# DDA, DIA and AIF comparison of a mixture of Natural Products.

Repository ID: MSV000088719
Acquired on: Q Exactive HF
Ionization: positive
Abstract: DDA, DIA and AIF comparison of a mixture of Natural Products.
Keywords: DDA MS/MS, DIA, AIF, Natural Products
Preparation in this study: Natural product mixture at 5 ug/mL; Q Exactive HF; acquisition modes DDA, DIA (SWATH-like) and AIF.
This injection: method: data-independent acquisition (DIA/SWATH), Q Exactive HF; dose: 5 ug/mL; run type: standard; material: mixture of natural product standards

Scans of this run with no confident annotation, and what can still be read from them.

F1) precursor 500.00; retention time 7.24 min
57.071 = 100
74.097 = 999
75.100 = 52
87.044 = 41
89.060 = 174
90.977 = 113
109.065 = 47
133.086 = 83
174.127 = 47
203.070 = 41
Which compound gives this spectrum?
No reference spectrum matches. No confident formula. Low-mass fragments fit 133.086 C6H13O3+, 89.060 C4H9O2+, 74.097 C4H12N+.

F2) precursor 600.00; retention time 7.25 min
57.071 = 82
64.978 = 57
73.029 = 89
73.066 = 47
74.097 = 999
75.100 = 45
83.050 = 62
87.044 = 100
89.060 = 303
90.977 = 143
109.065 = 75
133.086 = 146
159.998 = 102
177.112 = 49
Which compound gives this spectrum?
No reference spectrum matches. No confident formula. Low-mass fragments fit 133.086 C6H13O3+, 109.065 C7H9O+, 89.060 C4H9O2+, 87.044 C4H7O2+, 83.050 C5H7O+, 74.097 C4H12N+.

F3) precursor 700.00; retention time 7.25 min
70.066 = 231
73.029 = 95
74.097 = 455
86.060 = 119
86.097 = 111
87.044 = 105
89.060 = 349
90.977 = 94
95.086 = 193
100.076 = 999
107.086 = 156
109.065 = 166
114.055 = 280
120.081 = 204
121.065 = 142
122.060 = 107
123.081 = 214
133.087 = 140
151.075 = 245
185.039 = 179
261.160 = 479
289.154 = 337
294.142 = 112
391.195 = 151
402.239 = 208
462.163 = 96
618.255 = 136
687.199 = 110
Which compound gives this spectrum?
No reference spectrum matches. No confident formula. Low-mass fragments fit 133.087 C6H13O3+, 123.081 C8H11O+, 122.060 C7H8NO+, 121.065 C8H9O+, 120.081 C8H10N+, 114.055 C5H8NO2+, 109.065 C7H9O+, 107.086 C8H11+, 100.076 C5H10NO+, 95.086 C7H11+, 89.060 C4H9O2+, 87.044 C4H7O2+, 86.097 C5H12N+, 86.060 C4H8NO+, 74.097 C4H12N+, 73.029 C3H5O2+, 70.066 C4H8N+.

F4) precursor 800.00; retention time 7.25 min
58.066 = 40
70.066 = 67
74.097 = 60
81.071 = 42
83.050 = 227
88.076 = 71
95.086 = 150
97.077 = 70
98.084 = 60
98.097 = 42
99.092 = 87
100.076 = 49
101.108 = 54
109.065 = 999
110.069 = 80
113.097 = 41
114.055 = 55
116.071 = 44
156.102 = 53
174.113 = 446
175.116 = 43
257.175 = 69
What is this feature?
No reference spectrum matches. No confident formula. Low-mass fragments fit 174.113 C8H16NO3+, 156.102 C8H14NO2+, 114.055 C5H8NO2+, 109.065 C7H9O+, 101.108 C5H13N2+, 99.092 C5H11N2+, 97.077 C5H9N2+, 95.086 C7H11+, 88.076 C4H10NO+, 83.050 C5H7O+, 74.097 C4H12N+.

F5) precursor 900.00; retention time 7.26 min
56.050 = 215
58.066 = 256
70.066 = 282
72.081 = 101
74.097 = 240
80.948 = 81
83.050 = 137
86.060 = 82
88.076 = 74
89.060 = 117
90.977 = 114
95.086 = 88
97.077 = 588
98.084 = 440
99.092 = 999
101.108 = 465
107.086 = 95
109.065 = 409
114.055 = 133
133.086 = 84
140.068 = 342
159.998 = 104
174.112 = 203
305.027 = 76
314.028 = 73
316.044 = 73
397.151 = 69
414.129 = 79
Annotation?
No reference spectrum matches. No confident formula. Low-mass fragments fit 174.112 C8H16NO3+, 133.086 C6H13O3+, 114.055 C5H8NO2+, 109.065 C7H9O+, 107.086 C8H11+, 101.108 C5H13N2+, 99.092 C5H11N2+, 97.077 C5H9N2+, 95.086 C7H11+, 89.060 C4H9O2+, 88.076 C4H10NO+, 86.060 C4H8NO+, 83.050 C5H7O+, 74.097 C4H12N+, 72.081 C4H10N+.

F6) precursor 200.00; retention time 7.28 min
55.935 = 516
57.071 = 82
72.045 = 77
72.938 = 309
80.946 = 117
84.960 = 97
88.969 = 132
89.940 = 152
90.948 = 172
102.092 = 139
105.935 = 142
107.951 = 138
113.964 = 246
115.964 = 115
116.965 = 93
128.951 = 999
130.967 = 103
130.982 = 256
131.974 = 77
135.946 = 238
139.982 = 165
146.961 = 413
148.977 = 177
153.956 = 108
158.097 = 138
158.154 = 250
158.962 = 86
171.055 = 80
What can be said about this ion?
Reads as inorganic or metal-containing ion.

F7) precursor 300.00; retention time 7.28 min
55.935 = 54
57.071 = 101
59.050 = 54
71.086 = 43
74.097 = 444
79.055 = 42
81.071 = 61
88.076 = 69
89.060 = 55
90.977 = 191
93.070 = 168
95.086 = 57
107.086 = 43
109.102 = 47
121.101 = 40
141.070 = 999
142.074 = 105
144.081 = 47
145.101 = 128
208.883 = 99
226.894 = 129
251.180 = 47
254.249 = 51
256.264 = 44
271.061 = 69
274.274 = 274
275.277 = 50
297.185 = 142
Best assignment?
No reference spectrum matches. No confident formula. Low-mass fragments fit 95.086 C7H11+, 93.070 C7H9+, 89.060 C4H9O2+, 88.076 C4H10NO+, 81.071 C6H9+, 74.097 C4H12N+.

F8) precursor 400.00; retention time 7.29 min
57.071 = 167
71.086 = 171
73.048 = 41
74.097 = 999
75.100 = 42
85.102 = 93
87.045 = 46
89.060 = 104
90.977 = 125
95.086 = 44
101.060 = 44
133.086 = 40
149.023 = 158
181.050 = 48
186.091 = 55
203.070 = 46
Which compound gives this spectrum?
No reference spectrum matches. No confident formula. Low-mass fragments fit 89.060 C4H9O2+, 85.102 C6H13+, 74.097 C4H12N+, 71.086 C5H11+.

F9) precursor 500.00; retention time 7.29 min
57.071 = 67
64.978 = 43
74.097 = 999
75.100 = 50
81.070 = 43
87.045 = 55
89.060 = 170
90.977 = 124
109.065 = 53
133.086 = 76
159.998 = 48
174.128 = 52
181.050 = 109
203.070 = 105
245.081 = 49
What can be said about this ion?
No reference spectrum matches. No confident formula. Low-mass fragments fit 174.128 C12H16N+, 133.086 C6H13O3+, 109.065 C7H9O+, 89.060 C4H9O2+, 87.045 C4H7O2+, 74.097 C4H12N+.

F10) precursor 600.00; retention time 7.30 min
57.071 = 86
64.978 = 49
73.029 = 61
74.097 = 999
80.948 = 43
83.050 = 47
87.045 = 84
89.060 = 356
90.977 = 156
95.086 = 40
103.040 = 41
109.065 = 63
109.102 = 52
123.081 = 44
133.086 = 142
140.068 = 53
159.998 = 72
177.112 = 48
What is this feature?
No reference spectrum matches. No confident formula. Low-mass fragments fit 133.086 C6H13O3+, 109.102 C8H13+, 109.065 C7H9O+, 89.060 C4H9O2+, 87.045 C4H7O2+, 74.097 C4H12N+, 73.029 C3H5O2+.

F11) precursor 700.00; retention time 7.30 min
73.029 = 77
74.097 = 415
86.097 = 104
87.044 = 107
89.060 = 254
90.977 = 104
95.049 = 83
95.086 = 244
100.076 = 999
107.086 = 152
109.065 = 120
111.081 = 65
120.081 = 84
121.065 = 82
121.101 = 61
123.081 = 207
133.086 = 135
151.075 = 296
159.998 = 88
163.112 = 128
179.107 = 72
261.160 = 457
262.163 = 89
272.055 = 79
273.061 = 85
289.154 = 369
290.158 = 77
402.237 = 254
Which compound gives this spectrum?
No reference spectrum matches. No confident formula. Low-mass fragments fit 163.112 C11H15O+, 133.086 C6H13O3+, 123.081 C8H11O+, 121.101 C9H13+, 121.065 C8H9O+, 120.081 C8H10N+, 111.081 C7H11O+, 109.065 C7H9O+, 107.086 C8H11+, 100.076 C5H10NO+, 95.086 C7H11+, 95.049 C6H7O+, 89.060 C4H9O2+, 87.044 C4H7O2+, 86.097 C5H12N+, 74.097 C4H12N+, 73.029 C3H5O2+.

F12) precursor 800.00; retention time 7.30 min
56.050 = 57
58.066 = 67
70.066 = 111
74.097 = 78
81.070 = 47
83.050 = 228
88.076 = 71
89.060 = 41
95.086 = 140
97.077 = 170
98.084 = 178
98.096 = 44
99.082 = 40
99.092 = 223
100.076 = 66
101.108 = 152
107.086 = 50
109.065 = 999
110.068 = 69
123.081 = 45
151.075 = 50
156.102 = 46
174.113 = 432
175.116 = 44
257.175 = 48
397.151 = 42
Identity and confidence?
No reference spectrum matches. No confident formula. Low-mass fragments fit 174.113 C8H16NO3+, 109.065 C7H9O+, 101.108 C5H13N2+, 100.076 C5H10NO+, 99.092 C5H11N2+, 97.077 C5H9N2+, 95.086 C7H11+, 88.076 C4H10NO+, 83.050 C5H7O+, 74.097 C4H12N+, 70.066 C4H8N+.

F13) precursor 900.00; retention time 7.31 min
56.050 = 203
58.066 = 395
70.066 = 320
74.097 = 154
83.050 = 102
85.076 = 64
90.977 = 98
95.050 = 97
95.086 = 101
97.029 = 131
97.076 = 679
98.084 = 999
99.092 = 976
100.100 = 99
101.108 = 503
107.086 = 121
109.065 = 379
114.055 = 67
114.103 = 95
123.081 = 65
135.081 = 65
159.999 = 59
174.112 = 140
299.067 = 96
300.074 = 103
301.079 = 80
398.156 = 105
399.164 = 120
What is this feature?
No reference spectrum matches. No confident formula. Low-mass fragments fit 174.112 C8H16NO3+, 135.081 C9H11O+, 123.081 C8H11O+, 114.103 C5H12N3+, 114.055 C5H8NO2+, 109.065 C7H9O+, 107.086 C8H11+, 101.108 C5H13N2+, 99.092 C5H11N2+, 97.076 C5H9N2+, 97.029 C5H5O2+, 95.086 C7H11+, 95.050 C6H7O+, 85.076 C4H9N2+, 83.050 C5H7O+, 74.097 C4H12N+.

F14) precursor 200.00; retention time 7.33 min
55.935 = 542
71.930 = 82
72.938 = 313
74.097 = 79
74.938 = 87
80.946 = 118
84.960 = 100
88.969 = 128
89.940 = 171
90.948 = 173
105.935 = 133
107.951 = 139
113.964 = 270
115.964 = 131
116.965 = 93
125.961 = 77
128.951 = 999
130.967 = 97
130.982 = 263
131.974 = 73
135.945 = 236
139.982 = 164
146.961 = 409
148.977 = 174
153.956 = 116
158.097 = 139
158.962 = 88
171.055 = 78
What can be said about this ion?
Reads as inorganic or metal-containing ion.

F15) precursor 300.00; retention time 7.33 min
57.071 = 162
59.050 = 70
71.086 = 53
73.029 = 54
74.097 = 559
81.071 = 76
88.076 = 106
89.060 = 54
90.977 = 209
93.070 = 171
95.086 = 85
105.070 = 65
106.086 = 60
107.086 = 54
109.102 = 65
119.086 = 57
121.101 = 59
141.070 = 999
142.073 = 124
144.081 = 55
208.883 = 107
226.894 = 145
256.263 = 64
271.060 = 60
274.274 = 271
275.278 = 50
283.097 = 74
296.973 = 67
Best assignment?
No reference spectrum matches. No confident formula. Low-mass fragments fit 95.086 C7H11+, 93.070 C7H9+, 89.060 C4H9O2+, 88.076 C4H10NO+, 81.071 C6H9+, 74.097 C4H12N+, 73.029 C3H5O2+, 71.086 C5H11+.

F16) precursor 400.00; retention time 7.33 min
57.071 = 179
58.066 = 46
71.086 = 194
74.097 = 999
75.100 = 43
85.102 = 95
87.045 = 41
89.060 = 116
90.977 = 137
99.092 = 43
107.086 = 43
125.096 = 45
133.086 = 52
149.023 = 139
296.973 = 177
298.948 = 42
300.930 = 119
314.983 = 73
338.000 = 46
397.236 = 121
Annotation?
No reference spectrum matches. No confident formula. Low-mass fragments fit 133.086 C6H13O3+, 89.060 C4H9O2+, 85.102 C6H13+, 74.097 C4H12N+, 71.086 C5H11+.

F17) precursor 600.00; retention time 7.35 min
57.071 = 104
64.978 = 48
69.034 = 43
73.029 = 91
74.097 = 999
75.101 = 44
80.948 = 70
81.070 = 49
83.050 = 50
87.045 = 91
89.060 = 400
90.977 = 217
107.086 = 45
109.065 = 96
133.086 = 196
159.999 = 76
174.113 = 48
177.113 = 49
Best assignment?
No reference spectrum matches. No confident formula. Low-mass fragments fit 133.086 C6H13O3+, 109.065 C7H9O+, 89.060 C4H9O2+, 87.045 C4H7O2+, 83.050 C5H7O+, 74.097 C4H12N+, 73.029 C3H5O2+, 57.071 C4H9+.

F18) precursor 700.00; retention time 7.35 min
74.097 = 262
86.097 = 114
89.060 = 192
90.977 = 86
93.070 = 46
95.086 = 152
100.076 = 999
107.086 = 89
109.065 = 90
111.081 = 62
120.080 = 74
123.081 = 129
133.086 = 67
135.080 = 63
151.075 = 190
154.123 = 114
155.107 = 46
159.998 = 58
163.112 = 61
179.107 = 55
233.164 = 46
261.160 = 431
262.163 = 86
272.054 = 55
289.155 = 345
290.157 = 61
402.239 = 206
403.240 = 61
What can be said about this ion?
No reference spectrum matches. No confident formula. Low-mass fragments fit 163.112 C11H15O+, 154.123 C9H16NO+, 135.080 C9H11O+, 133.086 C6H13O3+, 123.081 C8H11O+, 120.080 C8H10N+, 111.081 C7H11O+, 109.065 C7H9O+, 100.076 C5H10NO+, 95.086 C7H11+, 89.060 C4H9O2+, 86.097 C5H12N+, 74.097 C4H12N+.

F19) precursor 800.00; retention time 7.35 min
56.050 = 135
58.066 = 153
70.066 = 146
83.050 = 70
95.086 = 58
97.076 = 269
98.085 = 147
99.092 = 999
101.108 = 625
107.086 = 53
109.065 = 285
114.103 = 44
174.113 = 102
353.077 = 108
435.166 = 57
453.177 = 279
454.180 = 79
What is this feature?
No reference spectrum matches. No confident formula. Low-mass fragments fit 174.113 C8H16NO3+, 109.065 C7H9O+, 107.086 C8H11+, 101.108 C5H13N2+, 99.092 C5H11N2+, 97.076 C5H9N2+, 95.086 C7H11+, 83.050 C5H7O+, 70.066 C4H8N+.
